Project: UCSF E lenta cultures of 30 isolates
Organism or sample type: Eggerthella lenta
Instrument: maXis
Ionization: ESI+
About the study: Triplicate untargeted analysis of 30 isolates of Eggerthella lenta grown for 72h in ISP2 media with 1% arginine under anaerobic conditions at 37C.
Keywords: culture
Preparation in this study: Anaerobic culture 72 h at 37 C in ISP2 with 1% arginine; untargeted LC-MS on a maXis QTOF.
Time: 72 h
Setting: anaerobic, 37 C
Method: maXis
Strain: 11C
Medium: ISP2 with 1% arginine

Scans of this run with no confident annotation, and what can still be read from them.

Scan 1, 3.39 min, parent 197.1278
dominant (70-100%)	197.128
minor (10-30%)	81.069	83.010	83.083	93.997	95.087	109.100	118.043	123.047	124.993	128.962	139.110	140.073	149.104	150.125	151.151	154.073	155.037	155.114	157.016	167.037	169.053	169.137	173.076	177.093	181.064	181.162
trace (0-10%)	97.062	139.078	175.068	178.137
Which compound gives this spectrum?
Ion formula probably C10H17N2O2+. This scan alone may not settle the call. Some main peaks are unassigned, so the spectrum may be mixed.

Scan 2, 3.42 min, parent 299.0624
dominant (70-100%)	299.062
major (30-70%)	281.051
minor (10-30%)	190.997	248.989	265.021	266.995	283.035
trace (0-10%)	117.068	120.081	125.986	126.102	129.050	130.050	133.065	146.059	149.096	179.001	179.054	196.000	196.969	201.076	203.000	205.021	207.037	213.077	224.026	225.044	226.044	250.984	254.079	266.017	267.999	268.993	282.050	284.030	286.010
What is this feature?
Precursor loses H2O to 281.051. Small ions: 130.050 C5H8NO3+, 120.081 C8H10N+. No confident formula. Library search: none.

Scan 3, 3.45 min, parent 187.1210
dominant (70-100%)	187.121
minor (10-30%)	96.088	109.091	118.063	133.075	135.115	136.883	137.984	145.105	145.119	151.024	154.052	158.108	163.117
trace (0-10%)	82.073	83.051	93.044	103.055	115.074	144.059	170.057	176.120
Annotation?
Ion formula probably C10H16N2Na+. This ion alone may not settle the call.

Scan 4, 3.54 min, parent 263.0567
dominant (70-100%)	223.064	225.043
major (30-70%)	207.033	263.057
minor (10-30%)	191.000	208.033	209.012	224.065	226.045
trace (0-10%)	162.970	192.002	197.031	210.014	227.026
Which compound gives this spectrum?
Likely siloxane background ion.

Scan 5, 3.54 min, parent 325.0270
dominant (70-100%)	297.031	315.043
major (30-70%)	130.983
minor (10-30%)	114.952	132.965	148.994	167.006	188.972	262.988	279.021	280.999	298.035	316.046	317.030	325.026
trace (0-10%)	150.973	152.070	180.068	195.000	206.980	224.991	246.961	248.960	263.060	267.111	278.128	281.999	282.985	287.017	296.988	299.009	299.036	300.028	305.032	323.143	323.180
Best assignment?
Probably not a sample metabolite as such: calcium adduct ion, CaC9H17O8S+.

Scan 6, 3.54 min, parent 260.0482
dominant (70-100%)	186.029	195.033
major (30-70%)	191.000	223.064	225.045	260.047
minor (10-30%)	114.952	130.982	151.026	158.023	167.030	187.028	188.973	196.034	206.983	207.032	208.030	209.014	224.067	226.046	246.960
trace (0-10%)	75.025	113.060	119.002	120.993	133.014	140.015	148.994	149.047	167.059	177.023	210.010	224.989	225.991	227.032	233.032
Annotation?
Likely metal adduct ion.

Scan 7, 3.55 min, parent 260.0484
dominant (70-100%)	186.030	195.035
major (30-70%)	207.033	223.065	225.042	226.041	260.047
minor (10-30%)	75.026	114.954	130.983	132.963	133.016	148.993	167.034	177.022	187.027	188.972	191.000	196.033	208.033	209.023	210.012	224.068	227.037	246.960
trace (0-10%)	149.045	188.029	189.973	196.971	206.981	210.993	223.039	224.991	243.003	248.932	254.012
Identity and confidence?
Likely metal adduct ion.

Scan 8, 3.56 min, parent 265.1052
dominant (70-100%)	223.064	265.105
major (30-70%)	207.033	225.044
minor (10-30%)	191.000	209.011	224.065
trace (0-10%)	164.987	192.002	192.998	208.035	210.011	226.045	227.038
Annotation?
Likely siloxane background ion.

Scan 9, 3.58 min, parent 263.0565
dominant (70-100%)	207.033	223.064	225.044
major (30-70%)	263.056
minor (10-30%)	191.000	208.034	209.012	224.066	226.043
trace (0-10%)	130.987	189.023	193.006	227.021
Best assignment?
Likely siloxane background ion.

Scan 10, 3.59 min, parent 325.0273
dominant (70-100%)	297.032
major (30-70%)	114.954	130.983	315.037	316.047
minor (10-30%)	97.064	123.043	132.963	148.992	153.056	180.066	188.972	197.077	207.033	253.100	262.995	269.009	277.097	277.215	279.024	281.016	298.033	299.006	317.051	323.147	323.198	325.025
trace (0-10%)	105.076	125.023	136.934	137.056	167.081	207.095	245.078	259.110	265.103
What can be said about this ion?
Precursor loses CO to 297.032. No confident formula. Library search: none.

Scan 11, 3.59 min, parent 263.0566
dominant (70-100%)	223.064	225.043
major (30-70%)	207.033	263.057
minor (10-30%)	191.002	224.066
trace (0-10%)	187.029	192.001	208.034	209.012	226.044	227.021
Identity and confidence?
Likely siloxane background ion.

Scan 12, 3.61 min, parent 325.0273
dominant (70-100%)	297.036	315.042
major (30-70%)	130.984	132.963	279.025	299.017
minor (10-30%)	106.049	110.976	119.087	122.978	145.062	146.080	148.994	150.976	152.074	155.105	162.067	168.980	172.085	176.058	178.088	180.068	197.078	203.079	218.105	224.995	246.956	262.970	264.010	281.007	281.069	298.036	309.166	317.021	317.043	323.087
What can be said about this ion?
Precursor loses C6H8O6 to 148.994. Small ions: 106.049 C3H8NO3+. No confident formula. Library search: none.

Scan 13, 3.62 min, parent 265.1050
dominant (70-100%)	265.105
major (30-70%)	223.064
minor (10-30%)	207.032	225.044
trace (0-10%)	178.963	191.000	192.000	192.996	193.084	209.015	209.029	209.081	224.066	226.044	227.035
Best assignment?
Likely siloxane background ion.

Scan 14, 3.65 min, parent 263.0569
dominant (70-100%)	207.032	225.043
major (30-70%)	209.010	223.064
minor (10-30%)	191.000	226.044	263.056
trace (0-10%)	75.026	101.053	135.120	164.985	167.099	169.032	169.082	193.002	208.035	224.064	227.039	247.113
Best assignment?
Likely siloxane background ion.

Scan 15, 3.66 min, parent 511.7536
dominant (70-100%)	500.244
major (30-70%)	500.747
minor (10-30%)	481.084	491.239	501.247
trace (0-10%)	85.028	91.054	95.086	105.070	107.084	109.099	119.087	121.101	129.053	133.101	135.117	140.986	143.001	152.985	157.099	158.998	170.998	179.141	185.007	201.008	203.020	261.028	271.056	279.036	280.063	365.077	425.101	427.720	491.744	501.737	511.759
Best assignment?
Small ions: 133.101 C10H13+, 121.101 C9H13+, 95.086 C7H11+, 85.028 C4H5O2+. No confident formula. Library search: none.
